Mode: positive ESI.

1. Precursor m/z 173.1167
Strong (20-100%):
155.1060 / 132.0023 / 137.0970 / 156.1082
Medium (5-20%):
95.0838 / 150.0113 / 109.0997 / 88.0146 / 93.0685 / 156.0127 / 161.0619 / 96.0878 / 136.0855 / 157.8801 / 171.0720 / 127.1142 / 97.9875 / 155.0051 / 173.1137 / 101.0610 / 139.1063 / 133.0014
Ion C9H17O3+, likely [M+H]+ of C9H16O3; structure open. Confidence 0.83. Observed at 3.8 min.
Peaks: 155.1060: C9H15O2+ (H2O lost) | 137.0970: C9H13O+ (2 H2O lost) | 109.0997: C8H13+ (CH2O2 + H2O lost) | 101.0610: C5H9O2+ (C4H8O lost) | 95.0838: C7H11+ (C2H6O3 lost) | 93.0685: C7H9+ (C2H8O3 lost)

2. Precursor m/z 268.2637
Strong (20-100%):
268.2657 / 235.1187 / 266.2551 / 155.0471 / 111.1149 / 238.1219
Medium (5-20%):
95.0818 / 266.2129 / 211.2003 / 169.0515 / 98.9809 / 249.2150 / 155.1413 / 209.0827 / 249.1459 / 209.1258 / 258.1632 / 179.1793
Tentative composition C17H34NO+. This ion alone may not settle the call. Some main peaks are unassigned, so the spectrum may be mixed. Observed at 5.4 min.

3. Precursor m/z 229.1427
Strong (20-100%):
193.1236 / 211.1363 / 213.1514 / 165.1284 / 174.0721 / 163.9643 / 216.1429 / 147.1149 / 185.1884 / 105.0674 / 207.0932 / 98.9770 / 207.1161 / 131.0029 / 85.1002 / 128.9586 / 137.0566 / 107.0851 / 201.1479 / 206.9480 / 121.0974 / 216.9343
Tentative composition C12H21O4+. Some main peaks are unassigned, so the spectrum may be mixed. Observed at 4.8 min.

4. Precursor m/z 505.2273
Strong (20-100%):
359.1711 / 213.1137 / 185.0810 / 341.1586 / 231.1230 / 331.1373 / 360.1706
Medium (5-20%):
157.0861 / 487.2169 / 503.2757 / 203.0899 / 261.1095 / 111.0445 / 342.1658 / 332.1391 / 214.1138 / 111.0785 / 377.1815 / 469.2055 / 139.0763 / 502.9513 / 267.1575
Tentative composition C23H37O12+. Observed at 4.1 min.
Peaks: 487.2169: C23H35O11+ (H2O lost) | 469.2055: C23H33O10+ (2 H2O lost) | 377.1815: C17H29O9+ (C6H8O3 lost) | 359.1711: C17H27O8+ (C6H10O4 lost) | 341.1586: C17H25O7+ (C6H12O5 lost) | 331.1373: C15H23O8+ (C8H14O4 lost) | 267.1575: C15H23O4+ | 261.1095: C15H17O4+ | 231.1230: C11H19O5+ | 213.1137: C11H17O4+ | 203.0899: C9H15O5+ | 185.0810: C9H13O4+ | 157.0861: C8H13O3+ | 139.0763: C8H11O2+ | 111.0785: C7H11O+ | 111.0445: C6H7O2+

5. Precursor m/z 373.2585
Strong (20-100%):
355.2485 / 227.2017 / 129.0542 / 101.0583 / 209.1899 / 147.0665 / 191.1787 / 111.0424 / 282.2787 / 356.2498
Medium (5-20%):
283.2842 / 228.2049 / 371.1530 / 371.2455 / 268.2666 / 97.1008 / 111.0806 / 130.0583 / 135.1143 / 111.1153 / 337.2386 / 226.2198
Tentative composition C20H37O6+. Confidence 0.83. Observed at 5.8 min.
Peaks: 355.2485: C20H35O5+ (H2O lost) | 337.2386: C20H33O4+ (2 H2O lost) | 227.2017: C14H27O2+ (C6H10O4 lost) | 209.1899: C14H25O+ (C6H12O5 lost) | 191.1787: C14H23+ (C6H14O6 lost) | 147.0665: C6H11O4+ | 129.0542: C6H9O3+ | 111.1153: C8H15+ | 111.0806: C7H11O+ | 111.0424: C6H7O2+ | 101.0583: C5H9O2+ | 97.1008: C7H13+

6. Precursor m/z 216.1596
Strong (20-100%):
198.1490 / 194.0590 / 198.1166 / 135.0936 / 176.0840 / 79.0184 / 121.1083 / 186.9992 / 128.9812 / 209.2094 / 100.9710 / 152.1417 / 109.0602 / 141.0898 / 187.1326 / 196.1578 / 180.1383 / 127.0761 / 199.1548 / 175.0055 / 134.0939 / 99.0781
Tentative composition C11H22NO3+. Some main peaks are unassigned, so the spectrum may be mixed. Observed at 3.5 min.

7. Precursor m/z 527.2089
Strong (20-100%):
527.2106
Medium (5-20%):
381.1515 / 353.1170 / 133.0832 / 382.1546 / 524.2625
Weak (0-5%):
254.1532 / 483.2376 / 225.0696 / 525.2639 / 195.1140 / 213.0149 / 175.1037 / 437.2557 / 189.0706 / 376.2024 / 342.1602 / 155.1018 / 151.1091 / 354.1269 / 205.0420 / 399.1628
Tentative composition C23H36NaO12+. Observed at 4.1 min.
Peaks: 527.2106: precursor | 381.1515: C17H26NaO8+ (C6H10O4 lost) | 353.1170: C15H22NaO8+ (C8H14O4 lost) | 189.0706: C15H9+ | 151.1091: C8H16NaO+

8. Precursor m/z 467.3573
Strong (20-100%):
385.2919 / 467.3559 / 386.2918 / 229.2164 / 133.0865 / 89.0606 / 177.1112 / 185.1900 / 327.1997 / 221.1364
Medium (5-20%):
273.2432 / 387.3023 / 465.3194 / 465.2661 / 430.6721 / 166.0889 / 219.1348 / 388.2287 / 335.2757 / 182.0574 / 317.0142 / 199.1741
Tentative composition C24H51O8+. Confidence 0.58. Observed at 5.9 min.
Structure candidates for C24H50O8 [M+H]+, most likely first: CCCCCCCCCCOCCOCCOCCOCCOCCOCCOCCO 20% | CCCCCC(CCCC)OCCOCCOCCOCCOCCOCCOCCO 6% | CCCCCCCCCCC(O)COCCOCCOCCOCCOCCOCCO 5% | CCCCCCCCCCCOCC(O)COCCOCCOCCOCCOCCO 5% | CC(C)CCCCCCCOCCOCCOCCOCCOCCOCCOCCO 4% | other 60%
Peaks: 467.3559: precursor | 385.2919: C22H41O5+ (C2H10O3 lost) | 335.2757: C18H39O5+ (C6H12O3 lost) | 327.1997: C14H31O8+ (C10H20 lost) | 273.2432: C16H33O3+ (C8H18O5 lost) | 229.2164: C14H29O2+ | 221.1364: C10H21O5+ | 185.1900: C12H25O+ | 177.1112: C8H17O4+ | 133.0865: C6H13O3+ | 89.0606: C4H9O2+

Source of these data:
Sample origin: Homo sapiens
Mass spectrometer: maXis
Sample metadata: extract: ethanol-water (1:1); time: 4 months after first collection (Time2); material: hand skin swab; method: maXis Impact, ESI positive
Dataset: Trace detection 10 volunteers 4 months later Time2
